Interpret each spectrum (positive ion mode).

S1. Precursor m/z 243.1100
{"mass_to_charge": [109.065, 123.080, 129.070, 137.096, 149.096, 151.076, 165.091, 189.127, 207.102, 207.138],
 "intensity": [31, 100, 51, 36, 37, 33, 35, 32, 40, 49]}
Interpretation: Low-mass fragments fit 151.076 C9H11O2+, 149.096 C10H13O+, 137.096 C9H13O+, 129.070 C10H9+, 123.080 C8H11O+, 109.065 C7H9O+. Elutes at 4.8 min.

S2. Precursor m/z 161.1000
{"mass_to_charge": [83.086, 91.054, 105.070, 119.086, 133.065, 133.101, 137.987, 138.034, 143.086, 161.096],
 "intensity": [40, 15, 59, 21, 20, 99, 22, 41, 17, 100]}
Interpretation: Low-mass fragments fit 83.086 C6H11+. Elutes at 5.0 min.

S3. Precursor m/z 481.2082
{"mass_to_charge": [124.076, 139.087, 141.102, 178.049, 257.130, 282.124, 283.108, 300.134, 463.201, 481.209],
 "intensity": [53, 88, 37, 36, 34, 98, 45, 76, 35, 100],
 "assignment": ["C7H10NO+", "C7H11N2O+", "C7H13N2O+", "", "C15H17N2O2+", "C16H16N3O2+ loss of C9H13NO4", "C16H15N2O3+ loss of C9H14N2O3", "C16H18N3O3+ loss of C9H11NO3", "", "C25H29N4O6+ (precursor)"]}
Interpretation: Likely formula C25H28N4O6 ([M+H]+, ion C25H29N4O6+). Likely class: Tetrapyrroles and derivatives. Elutes at 5.1 min.

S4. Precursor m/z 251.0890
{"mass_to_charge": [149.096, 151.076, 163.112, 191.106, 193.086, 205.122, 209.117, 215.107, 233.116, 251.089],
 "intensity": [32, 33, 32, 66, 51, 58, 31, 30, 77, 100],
 "assignment": ["C10H13O+ loss of CH3NaO4", "C9H11O2+ loss of C2H5NaO3", "", "", "C11H13O3+ loss of H3NaO2", "", "", "", "", "C11H16NaO5+ (precursor)"]}
Interpretation: Likely formula C11H16O5 ([M+Na]+, ion C11H16NaO5+). Elutes at 5.1 min.

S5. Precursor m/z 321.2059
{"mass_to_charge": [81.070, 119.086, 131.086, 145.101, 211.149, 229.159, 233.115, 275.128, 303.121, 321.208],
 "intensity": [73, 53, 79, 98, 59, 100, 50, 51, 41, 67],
 "assignment": ["C6H9+", "C9H11+", "C10H11+ loss of C9H18O4", "C11H13+ loss of C8H16O4", "C16H19+ loss of C3H10O4", "C16H21O+ loss of C3H8O3", "", "", "", "C19H29O4+ (precursor)"]}
Interpretation: Likely formula C19H28O4 ([M+H]+, ion C19H29O4+). Elutes at 5.3 min.

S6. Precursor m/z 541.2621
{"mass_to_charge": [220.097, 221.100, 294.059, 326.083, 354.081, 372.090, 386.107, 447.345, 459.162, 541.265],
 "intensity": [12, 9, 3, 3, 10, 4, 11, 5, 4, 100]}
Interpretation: Not annotated. Elutes at 5.3 min.

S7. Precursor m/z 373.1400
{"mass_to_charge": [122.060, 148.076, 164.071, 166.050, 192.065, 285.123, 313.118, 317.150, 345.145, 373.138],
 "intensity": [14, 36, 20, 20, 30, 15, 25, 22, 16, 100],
 "assignment": ["C7H8NO+", "C9H10NO+", "C9H10NO2+", "C8H8NO3+", "C10H10NO3+ loss of C9H11NO3", "C16H17N2O3+ loss of C3H4O3", "C17H17N2O4+ loss of C2H4O2", "C17H21N2O4+ loss of C2O2", "C18H21N2O5+ loss of CO", "C19H21N2O6+ (precursor)"]}
Interpretation: Tentative composition C19H21N2O6+. Elutes at 5.4 min.

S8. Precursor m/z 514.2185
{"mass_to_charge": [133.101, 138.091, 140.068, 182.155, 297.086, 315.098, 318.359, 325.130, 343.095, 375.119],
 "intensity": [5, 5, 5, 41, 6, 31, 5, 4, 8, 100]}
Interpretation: Low-mass fragments fit 138.091 C8H12NO+. Tentative formulas, best first: C22H38NNaO9P+ (72% of fragment height). Elutes at 5.8 min.

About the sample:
Source: Pseudo-nitzschia hasleana
Mass spectrometer: Q-Exactive
Study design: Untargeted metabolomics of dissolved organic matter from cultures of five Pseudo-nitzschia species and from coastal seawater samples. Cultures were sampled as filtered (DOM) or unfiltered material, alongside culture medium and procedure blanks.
Extract: filtered (DOM)
Material: culture dissolved organic matter
Title: Pseudonitzschia Metabolomes
